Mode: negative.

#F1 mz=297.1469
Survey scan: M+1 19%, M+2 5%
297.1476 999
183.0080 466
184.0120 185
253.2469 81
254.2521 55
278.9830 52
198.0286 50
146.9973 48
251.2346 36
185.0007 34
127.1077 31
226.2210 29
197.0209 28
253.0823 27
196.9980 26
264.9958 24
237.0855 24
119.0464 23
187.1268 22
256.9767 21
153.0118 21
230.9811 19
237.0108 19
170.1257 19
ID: Ion formula probably C19H21O3-. Eluted at 9.3 min. CE 21.

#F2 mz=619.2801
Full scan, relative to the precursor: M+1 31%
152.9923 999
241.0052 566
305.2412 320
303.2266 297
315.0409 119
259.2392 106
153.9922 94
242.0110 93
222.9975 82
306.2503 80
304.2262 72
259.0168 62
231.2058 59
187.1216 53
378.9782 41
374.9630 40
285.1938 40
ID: Likely the lipid LPI 18:1 (C27H51O12P, [M+Na-2H]-). Another ion of the same compound would help confirm this. Eluted at 9.4 min. CE 47.
Fragment ions: 303.2266 C18H32NaO2- | 222.9975 C4H9NaO7P- | 152.9923 CH7NaO5P-

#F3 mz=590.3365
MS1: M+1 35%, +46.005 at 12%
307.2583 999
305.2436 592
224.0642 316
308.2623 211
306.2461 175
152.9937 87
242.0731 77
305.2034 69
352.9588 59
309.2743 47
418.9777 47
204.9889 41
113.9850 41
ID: Ion formula probably C27H54NNaO9P-. Another ion of the same compound would help confirm this. Eluted at 9.4 min. CE 45.
Fragment ions: 309.2743 C18H38NaO2- | 307.2583 C18H36NaO2- | 305.2436 C18H34NaO2- | 224.0642 C5H16NNaO5P-

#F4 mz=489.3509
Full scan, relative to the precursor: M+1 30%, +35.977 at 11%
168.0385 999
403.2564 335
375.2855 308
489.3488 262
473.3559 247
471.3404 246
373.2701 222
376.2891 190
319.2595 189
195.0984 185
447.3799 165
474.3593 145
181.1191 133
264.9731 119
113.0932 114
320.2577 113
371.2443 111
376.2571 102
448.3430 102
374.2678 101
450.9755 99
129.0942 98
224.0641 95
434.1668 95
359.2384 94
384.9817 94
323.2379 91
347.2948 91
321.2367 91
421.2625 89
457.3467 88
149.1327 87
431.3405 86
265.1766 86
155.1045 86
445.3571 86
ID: Neutral losses: H2O to 471.3404. Formula: undetermined. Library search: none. Eluted at 9.6 min. CE 37.

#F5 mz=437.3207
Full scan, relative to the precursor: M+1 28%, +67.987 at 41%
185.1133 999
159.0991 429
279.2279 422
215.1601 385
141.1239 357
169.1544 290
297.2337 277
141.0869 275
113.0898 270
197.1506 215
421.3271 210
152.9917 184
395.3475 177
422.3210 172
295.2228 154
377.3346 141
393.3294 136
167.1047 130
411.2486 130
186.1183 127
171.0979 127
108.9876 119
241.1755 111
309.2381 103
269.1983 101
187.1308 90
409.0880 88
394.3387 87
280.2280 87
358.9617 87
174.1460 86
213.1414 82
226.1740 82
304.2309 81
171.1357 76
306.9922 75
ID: Neutral losses: CO2 to 393.3294. Formula: undetermined. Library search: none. Eluted at 9.6 min. CE 33.

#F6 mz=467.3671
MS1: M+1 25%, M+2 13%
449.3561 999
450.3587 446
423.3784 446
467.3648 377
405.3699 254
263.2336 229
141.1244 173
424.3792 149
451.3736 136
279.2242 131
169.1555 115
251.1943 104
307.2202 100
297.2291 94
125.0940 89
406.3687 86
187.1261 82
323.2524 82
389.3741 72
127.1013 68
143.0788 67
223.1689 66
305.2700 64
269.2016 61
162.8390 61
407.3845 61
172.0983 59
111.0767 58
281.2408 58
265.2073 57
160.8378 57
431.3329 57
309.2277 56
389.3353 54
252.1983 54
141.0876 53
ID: Neutral losses: H2O to 449.3561, CO2 to 423.3784. Formula: undetermined. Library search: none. Eluted at 9.7 min. CE 35.

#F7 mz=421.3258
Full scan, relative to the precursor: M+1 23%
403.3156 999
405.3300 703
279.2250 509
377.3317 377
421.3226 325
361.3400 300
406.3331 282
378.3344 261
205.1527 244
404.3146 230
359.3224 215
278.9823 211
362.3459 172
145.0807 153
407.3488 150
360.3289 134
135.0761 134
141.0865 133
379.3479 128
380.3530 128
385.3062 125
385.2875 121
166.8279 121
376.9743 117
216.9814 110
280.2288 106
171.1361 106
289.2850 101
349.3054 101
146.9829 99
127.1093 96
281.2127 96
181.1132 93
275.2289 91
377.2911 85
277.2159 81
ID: Neutral losses: H2O to 403.3156, 2 H2O to 385.3062, C5H8O4 to 289.2850. Tentative formulas, best first: C21H45N2O6- 0.78. The first would be C21H46N2O6 as [M-H]-. Under C21H45N2O6-: fragments: 403.3156 C21H43N2O5-, 385.3062 C21H41N2O4-, 349.3054 C18H41N2O4-, 289.2850 C16H37N2O2-, 279.2250 C13H31N2O4-, 277.2159 C18H29O2-, 135.0761 C4H11N2O3-. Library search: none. Eluted at 9.8 min. CE 31.

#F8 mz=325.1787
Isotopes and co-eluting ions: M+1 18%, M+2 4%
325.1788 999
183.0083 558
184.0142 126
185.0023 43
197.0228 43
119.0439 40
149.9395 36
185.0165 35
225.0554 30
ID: Reads as iron adduct ion (FeC12H33N2O4-). Eluted at 9.8 min. CE 24.

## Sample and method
Organism: Homo sapiens
Mass spectrometer: Agilent 6550 QTOF
Material: follicular fluid
Method: RPLC negative mode
Sample: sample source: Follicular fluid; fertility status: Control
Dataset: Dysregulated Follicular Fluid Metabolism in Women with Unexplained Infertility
